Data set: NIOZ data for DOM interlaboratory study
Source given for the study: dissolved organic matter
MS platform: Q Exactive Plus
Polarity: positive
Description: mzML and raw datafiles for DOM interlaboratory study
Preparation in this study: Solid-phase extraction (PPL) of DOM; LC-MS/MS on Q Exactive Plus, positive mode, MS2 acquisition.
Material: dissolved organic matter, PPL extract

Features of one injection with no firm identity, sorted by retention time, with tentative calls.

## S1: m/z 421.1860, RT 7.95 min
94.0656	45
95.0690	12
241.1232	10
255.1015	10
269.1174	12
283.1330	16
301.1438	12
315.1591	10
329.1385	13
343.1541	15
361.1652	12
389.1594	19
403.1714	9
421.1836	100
Neutral losses: C2H4O2 to 361.1652, C6H12O6 to 241.1232. Fragments with one fitting formula: 94.0656 C6H8N+.

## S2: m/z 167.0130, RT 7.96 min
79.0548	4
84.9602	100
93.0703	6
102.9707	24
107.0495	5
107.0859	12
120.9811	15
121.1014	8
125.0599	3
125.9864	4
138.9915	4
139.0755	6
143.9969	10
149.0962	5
Reads as inorganic or metal-containing ion. Confidence 0.80.

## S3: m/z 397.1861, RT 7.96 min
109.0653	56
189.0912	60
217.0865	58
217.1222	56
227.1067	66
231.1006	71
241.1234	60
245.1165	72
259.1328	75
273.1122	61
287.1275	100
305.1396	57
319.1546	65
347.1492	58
Composition C20H29O8+; not identified further. Confidence 1.00.
Assigned peaks: 109.0653 C7H9O+ | 189.0912 C12H13O2+ | 217.0865 C13H13O3+ | 217.1222 C14H17O2+ | 259.1328 C16H19O3+ | 305.1396 C17H21O5+ | 319.1546 C18H23O5+ | 347.1492 C19H23O6+

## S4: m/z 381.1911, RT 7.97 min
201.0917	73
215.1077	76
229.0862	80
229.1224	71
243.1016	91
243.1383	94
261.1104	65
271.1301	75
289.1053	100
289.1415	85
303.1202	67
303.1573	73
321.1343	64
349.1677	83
Ion C20H29O7+, likely [M+H]+ of C20H28O7; structure open.

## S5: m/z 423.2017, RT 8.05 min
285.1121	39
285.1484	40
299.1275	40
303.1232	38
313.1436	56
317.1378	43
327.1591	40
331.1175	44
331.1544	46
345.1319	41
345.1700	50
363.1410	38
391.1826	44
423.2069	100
Ion C22H31O8+, likely [M+H]+ of C22H30O8; structure open. Confidence 0.86.
Assigned peaks: 285.1484 C18H21O3+ | 303.1232 C17H19O5+ | 313.1436 C19H21O4+ | 327.1591 C20H23O4+ | 331.1544 C19H23O5+ | 345.1700 C20H25O5+ | 423.2069 C22H31O8+ (precursor)

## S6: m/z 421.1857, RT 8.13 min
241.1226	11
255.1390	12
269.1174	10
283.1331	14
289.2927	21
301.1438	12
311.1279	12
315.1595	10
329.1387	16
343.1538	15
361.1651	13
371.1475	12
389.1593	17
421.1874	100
Ion C22H29O8+, likely [M+H]+ of C22H28O8; structure open. Confidence 0.85.
Assigned peaks: 241.1226 C16H17O2+ | 255.1390 C17H19O2+ | 269.1174 C17H17O3+ | 283.1331 C18H19O3+ | 301.1438 C18H21O4+ | 311.1279 C19H19O4+ | 315.1595 C19H23O4+ | 329.1387 C19H21O5+ | 361.1651 C20H25O6+ | 421.1874 C22H29O8+ (precursor)

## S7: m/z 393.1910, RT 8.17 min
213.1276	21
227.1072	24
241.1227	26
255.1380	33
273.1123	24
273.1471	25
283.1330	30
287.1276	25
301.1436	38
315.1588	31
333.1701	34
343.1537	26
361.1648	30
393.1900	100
Ion C21H29O7+, likely [M+H]+ of C21H28O7; structure open. Confidence 0.87.
Assigned peaks: 213.1276 C15H17O+ | 227.1072 C15H15O2+ | 241.1227 C16H17O2+ | 255.1380 C17H19O2+ | 273.1123 C16H17O4+ | 283.1330 C18H19O3+ | 301.1436 C18H21O4+ | 333.1701 C19H25O5+ | 361.1648 C20H25O6+ | 393.1900 C21H29O7+ (precursor)

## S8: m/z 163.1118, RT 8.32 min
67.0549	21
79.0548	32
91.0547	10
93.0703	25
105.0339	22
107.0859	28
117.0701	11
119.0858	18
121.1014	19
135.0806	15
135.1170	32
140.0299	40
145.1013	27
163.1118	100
Composition C11H15O+; not identified further. Confidence 1.00.
Assigned peaks: 67.0549 C5H7+ | 79.0548 C6H7+ | 91.0547 C7H7+ | 93.0703 C7H9+ | 105.0339 C7H5O+ | 107.0859 C8H11+ | 117.0701 C9H9+ | 119.0858 C9H11+ | 121.1014 C9H13+ | 135.0806 C9H11O+ | 135.1170 C10H15+ | 145.1013 C11H13+ | 163.1118 C11H15O+ (precursor)

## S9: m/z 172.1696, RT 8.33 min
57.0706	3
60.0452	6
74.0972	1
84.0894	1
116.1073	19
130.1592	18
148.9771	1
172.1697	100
[M+H]+ of C10H21NO, probably N,N-Dibutylacetamide, CCCCN(CCCC)C(C)=O. Confidence 0.71.
Candidates for C10H21NO [M+H]+, with the chance of each: N,N-Dibutylacetamide, CCCCN(CCCC)C(C)=O: 0.71 | not listed: 0.29
Assigned peaks: 57.0706 C4H9+ | 60.0452 C2H6NO+ | 74.0972 C4H12N+ | 116.1073 C6H14NO+ | 130.1592 C8H20N+ | 172.1697 C10H22NO+ (precursor)

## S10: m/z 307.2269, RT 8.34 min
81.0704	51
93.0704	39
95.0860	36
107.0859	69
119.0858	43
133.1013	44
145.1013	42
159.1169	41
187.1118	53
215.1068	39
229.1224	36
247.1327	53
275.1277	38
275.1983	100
Composition C19H31O3+; not identified further. Confidence 1.00.
Assigned peaks: 81.0704 C6H9+ | 93.0704 C7H9+ | 95.0860 C7H11+ | 107.0859 C8H11+ | 119.0858 C9H11+ | 133.1013 C10H13+ | 145.1013 C11H13+ | 159.1169 C12H15+

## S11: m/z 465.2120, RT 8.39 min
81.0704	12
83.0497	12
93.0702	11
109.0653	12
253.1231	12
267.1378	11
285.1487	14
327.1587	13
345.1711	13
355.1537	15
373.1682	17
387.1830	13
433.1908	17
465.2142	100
Tentative composition C24H33O9+. Confidence 0.76.
Assigned peaks: 81.0704 C6H9+ | 83.0497 C5H7O+ | 93.0702 C7H9+ | 109.0653 C7H9O+ | 253.1231 C17H17O2+ | 285.1487 C18H21O3+ | 345.1711 C20H25O5+ | 465.2142 C24H33O9+ (precursor)

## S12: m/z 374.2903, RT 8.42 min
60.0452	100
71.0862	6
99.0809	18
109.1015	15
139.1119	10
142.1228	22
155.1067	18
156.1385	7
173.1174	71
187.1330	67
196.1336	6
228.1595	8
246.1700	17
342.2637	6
Ion C20H40NO5+, likely [M+H]+ of C20H39NO5; structure open. Confidence 0.82.
Assigned peaks: 60.0452 C2H6NO+ | 71.0862 C5H11+ | 99.0809 C6H11O+ | 109.1015 C8H13+ | 139.1119 C9H15O+ | 142.1228 C8H16NO+ | 155.1067 C9H15O2+ | 156.1385 C9H18NO+ | 173.1174 C9H17O3+ | 187.1330 C10H19O3+ | 196.1336 C11H18NO2+ | 228.1595 C12H22NO3+ | 246.1700 C12H24NO4+

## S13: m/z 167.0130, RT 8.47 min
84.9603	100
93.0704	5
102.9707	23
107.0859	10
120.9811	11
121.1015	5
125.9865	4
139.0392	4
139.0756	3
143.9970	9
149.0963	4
Reads as inorganic or metal-containing ion. Confidence 0.80.

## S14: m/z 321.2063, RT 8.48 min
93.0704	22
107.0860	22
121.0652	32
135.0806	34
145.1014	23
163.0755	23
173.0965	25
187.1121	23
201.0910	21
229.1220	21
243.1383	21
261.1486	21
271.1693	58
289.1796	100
Composition C19H29O4+; not identified further. Confidence 1.00.
Assigned peaks: 93.0704 C7H9+ | 107.0860 C8H11+ | 121.0652 C8H9O+ | 135.0806 C9H11O+ | 145.1014 C11H13+ | 163.0755 C10H11O2+ | 173.0965 C12H13O+ | 187.1121 C13H15O+ | 243.1383 C16H19O2+ | 261.1486 C16H21O3+ | 271.1693 C18H23O2+

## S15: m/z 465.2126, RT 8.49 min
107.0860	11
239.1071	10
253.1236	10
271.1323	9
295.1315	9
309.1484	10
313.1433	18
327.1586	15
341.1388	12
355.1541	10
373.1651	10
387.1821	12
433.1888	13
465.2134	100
Tentative composition C24H33O9+. Confidence 0.63.
Assigned peaks: 107.0860 C8H11+ | 239.1071 C16H15O2+ | 253.1236 C17H17O2+ | 355.1541 C21H23O5+ | 373.1651 C21H25O6+ | 387.1821 C22H27O6+ | 465.2134 C24H33O9+ (precursor)

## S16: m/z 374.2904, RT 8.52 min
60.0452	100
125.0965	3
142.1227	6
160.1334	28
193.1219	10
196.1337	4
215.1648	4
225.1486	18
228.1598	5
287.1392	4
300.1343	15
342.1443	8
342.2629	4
Ion C20H40NO5+, likely [M+H]+ of C20H39NO5; structure open. Confidence 0.75.
Assigned peaks: 60.0452 C2H6NO+ | 142.1227 C8H16NO+ | 160.1334 C8H18NO2+ | 193.1219 C12H17O2+ | 215.1648 C12H23O3+ | 228.1598 C12H22NO3+

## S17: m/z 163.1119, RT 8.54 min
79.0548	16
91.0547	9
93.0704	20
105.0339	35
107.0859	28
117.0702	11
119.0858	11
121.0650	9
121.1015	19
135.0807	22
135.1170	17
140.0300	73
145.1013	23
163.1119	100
Composition C11H15O+; not identified further. Confidence 1.00.
Assigned peaks: 79.0548 C6H7+ | 91.0547 C7H7+ | 93.0704 C7H9+ | 105.0339 C7H5O+ | 107.0859 C8H11+ | 117.0702 C9H9+ | 119.0858 C9H11+ | 121.0650 C8H9O+ | 121.1015 C9H13+ | 135.0807 C9H11O+ | 135.1170 C10H15+ | 145.1013 C11H13+ | 163.1119 C11H15O+ (precursor)

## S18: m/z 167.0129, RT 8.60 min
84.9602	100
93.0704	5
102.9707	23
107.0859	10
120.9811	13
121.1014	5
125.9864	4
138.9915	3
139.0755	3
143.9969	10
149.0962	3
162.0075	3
Reads as inorganic or metal-containing ion. Confidence 0.80.

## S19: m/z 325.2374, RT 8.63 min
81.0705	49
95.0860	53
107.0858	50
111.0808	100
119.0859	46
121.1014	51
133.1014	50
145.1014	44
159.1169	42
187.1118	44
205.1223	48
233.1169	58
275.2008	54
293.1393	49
Ion C19H33O4+, likely [M+H]+ of C19H32O4; structure open. Confidence 0.85.
Assigned peaks: 81.0705 C6H9+ | 95.0860 C7H11+ | 107.0858 C8H11+ | 111.0808 C7H11O+ | 119.0859 C9H11+ | 121.1014 C9H13+ | 133.1014 C10H13+ | 145.1014 C11H13+ | 159.1169 C12H15+ | 275.2008 C18H27O2+

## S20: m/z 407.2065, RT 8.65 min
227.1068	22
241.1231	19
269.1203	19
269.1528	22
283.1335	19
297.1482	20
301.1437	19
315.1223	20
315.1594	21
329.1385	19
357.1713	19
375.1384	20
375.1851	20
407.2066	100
Ion C22H31O7+, likely [M+H]+ of C22H30O7; structure open. Confidence 0.87.
Assigned peaks: 227.1068 C15H15O2+ | 241.1231 C16H17O2+ | 301.1437 C18H21O4+ | 315.1594 C19H23O4+ | 329.1385 C19H21O5+ | 357.1713 C21H25O5+ | 407.2066 C22H31O7+ (precursor)

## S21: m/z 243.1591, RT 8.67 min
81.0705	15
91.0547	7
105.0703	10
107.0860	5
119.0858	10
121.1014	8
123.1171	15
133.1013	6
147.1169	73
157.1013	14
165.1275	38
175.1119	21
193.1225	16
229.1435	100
Tentatively the lipid FA 12:2;O2 methyl ester (C13H22O4, [M+H]+). Confidence 0.55.
Assigned peaks: 81.0705 C6H9+ | 91.0547 C7H7+ | 105.0703 C8H9+ | 107.0860 C8H11+ | 119.0858 C9H11+ | 121.1014 C9H13+ | 123.1171 C9H15+ | 133.1013 C10H13+ | 147.1169 C11H15+ | 157.1013 C12H13+ | 165.1275 C11H17O+ | 175.1119 C12H15O+ | 193.1225 C12H17O2+ | 229.1435 C12H21O4+

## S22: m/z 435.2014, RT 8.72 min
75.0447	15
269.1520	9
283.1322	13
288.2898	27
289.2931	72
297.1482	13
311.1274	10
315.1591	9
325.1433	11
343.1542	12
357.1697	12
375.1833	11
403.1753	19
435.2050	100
Tentative composition C23H31O8+.

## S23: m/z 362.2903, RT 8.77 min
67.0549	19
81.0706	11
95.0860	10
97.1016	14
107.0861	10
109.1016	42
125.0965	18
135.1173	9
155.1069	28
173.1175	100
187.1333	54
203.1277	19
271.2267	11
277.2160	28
Ion C19H40NO5+, likely [M+NH4]+ of C19H36O5; structure open. Confidence 0.96.
Assigned peaks: 67.0549 C5H7+ | 81.0706 C6H9+ | 95.0860 C7H11+ | 97.1016 C7H13+ | 107.0861 C8H11+ | 109.1016 C8H13+ | 125.0965 C8H13O+ | 135.1173 C10H15+ | 155.1069 C9H15O2+ | 173.1175 C9H17O3+ | 187.1333 C10H19O3+ | 203.1277 C10H19O4+ | 271.2267 C16H31O3+

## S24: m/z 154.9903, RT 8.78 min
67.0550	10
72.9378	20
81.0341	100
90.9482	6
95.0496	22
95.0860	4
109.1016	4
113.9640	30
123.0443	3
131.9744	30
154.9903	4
Reads as iron adduct ion (FeC4H7N2O+). Confidence 0.86.

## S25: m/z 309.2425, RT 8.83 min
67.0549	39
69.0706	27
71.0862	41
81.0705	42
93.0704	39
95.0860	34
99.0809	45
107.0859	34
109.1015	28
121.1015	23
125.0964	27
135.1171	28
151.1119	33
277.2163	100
Tentatively the lipid FA 18:3;O methyl ester (C19H32O3, [M+H]+). Confidence 0.62.
Assigned peaks: 67.0549 C5H7+ | 69.0706 C5H9+ | 71.0862 C5H11+ | 81.0705 C6H9+ | 93.0704 C7H9+ | 95.0860 C7H11+ | 99.0809 C6H11O+ | 107.0859 C8H11+ | 109.1015 C8H13+ | 121.1015 C9H13+ | 125.0964 C8H13O+ | 135.1171 C10H15+ | 151.1119 C10H15O+ | 277.2163 C18H29O2+

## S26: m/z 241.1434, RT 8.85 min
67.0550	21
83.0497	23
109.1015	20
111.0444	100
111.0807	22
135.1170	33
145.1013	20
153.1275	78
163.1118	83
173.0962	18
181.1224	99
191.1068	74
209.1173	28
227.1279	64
Ion C13H21O4+, likely [M+H]+ of C13H20O4; structure open. Confidence 0.72.
Candidates for C13H20O4 [M+H]+, with the chance of each: methyl 7-(3-hydroxy-5-oxocyclopenten-1-yl)heptanoate, COC(=O)CCCCCCC1=CC(O)CC1=O: 0.09 | methyl 7-(2,5-dioxocyclopentyl)heptanoate, COC(=O)CCCCCCC1C(=O)CCC1=O: 0.09 | methyl 7-(2-methyl-5-oxo-2H-furan-4-yl)heptanoate, COC(=O)CCCCCCC1=CC(C)OC1=O: 0.04 | methyl 7-(4-hydroxy-5-oxocyclopenten-1-yl)heptanoate, COC(=O)CCCCCCC1=CCC(O)C1=O: 0.04 | not listed: 0.74
Assigned peaks: 67.0550 C5H7+ | 83.0497 C5H7O+ | 109.1015 C8H13+ | 111.0444 C6H7O2+ | 111.0807 C7H11O+ | 135.1170 C10H15+ | 145.1013 C11H13+ | 153.1275 C10H17O+ | 163.1118 C11H15O+ | 173.0962 C12H13O+ | 181.1224 C11H17O2+ | 191.1068 C12H15O2+ | 209.1173 C12H17O3+ | 227.1279 C12H19O4+

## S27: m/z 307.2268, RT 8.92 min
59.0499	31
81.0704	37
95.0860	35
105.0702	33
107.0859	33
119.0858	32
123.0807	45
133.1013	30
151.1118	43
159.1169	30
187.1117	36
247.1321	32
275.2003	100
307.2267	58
Composition C19H31O3+; not identified further. Confidence 1.00.
Assigned peaks: 59.0499 C3H7O+ | 81.0704 C6H9+ | 95.0860 C7H11+ | 105.0702 C8H9+ | 107.0859 C8H11+ | 119.0858 C9H11+ | 123.0807 C8H11O+ | 133.1013 C10H13+ | 151.1118 C10H15O+ | 159.1169 C12H15+ | 307.2267 C19H31O3+ (precursor)

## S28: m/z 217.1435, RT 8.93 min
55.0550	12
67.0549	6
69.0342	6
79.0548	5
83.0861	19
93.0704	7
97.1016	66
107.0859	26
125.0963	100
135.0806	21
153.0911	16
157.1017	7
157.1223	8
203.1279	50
[M+H]+ of C11H20O4, probably Dimethyl azelate, COC(=O)CCCCCCCC(=O)OC. Likely class: Fatty Acyls. Confidence 0.70.
Candidates for C11H20O4 [M+H]+, with the chance of each: Dimethyl azelate, COC(=O)CCCCCCCC(=O)OC: 0.70 | 10-Methoxy-10-oxodecanoic acid, COC(=O)CCCCCCCCC(=O)O: 0.04 | not listed: 0.26
Assigned peaks: 55.0550 C4H7+ | 67.0549 C5H7+ | 69.0342 C4H5O+ | 79.0548 C6H7+ | 83.0861 C6H11+ | 93.0704 C7H9+ | 97.1016 C7H13+ | 107.0859 C8H11+ | 125.0963 C8H13O+ | 135.0806 C9H11O+ | 153.0911 C9H13O2+ | 157.1223 C9H17O2+ | 203.1279 C10H19O4+

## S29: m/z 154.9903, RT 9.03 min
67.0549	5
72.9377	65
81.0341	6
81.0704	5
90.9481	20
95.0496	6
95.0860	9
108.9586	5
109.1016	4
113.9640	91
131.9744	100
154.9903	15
Reads as inorganic or metal-containing ion. Confidence 0.80.
